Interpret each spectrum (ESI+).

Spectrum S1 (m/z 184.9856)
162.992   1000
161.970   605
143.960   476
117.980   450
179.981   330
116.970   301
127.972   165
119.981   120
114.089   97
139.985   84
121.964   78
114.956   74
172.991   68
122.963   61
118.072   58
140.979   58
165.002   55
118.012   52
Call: Likely inorganic or metal-containing ion. RT 13.5 min.

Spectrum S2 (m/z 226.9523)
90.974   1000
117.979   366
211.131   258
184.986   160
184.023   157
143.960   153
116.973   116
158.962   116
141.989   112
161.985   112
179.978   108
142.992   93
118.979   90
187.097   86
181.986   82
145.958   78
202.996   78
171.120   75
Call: Likely inorganic or metal-containing ion. A better scan would help confirm this. RT 13.6 min.

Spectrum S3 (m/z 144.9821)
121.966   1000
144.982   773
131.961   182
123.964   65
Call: Likely inorganic or metal-containing ion. RT 13.5 min.

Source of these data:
Instrument: maXis
Sample: run type: blank
Title: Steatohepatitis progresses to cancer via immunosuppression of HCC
Tags: HCC, NAFLD, NASH
